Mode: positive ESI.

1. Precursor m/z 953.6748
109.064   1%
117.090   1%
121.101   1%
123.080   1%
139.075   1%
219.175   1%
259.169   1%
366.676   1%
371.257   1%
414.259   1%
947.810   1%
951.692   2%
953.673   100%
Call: C48H98NaO16+; most likely C48H98O16 as [M+Na]+. No structure assigned. This ion alone may not settle the call. Estimated probability 0.83. RT 10.7 min.

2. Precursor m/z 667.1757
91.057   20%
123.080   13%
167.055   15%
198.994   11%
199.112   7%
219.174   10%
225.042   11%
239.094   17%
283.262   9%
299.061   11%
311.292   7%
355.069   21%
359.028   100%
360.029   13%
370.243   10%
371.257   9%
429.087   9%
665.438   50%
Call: Reads as siloxane background ion. A better scan would help confirm this. Estimated probability 0.93. RT 10.5 min.

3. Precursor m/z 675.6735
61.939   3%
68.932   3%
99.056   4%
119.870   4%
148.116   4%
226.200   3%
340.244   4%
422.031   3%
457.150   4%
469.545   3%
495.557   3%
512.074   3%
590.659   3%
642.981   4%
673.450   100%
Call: Ion formula C44H87N2O2+; adduct and structure open. A better scan would help confirm this. RT 10.6 min.

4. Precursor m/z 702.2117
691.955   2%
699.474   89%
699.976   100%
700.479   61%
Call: Reads as siloxane background ion. A better scan would help confirm this. Estimated probability 0.92. RT 10.5 min.

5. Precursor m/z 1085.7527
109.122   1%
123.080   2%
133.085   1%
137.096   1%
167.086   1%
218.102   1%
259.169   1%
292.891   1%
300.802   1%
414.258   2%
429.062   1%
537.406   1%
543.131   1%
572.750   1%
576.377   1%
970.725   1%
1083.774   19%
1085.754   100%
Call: Ion formula probably C54H110NaO19+. This ion alone may not settle the call. RT 10.7 min.

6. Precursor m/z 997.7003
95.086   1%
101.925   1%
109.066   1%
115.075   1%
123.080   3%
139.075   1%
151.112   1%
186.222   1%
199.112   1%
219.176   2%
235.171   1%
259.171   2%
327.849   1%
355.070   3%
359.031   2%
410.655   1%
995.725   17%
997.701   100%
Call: Ion formula C50H102NaO17+; adduct and structure open. This ion alone may not settle the call. RT 10.7 min.

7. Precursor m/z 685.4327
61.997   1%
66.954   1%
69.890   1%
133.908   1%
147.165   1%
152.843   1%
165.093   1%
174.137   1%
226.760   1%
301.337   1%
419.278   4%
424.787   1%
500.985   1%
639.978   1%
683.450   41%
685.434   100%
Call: Ion formula probably C42H63NaO4P+. This ion alone may not settle the call. RT 10.5 min.

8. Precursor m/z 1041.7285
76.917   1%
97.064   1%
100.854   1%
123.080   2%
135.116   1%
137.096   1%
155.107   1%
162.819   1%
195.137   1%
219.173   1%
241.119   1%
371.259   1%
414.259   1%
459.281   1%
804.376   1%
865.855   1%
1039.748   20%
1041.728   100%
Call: Ion formula probably C52H106NaO18+. This ion alone may not settle the call. RT 10.7 min.

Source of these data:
Mass spectrometer: LTQ Orbitrap Elite
Method: HCD 25 fragmentation
Run type: blank
Data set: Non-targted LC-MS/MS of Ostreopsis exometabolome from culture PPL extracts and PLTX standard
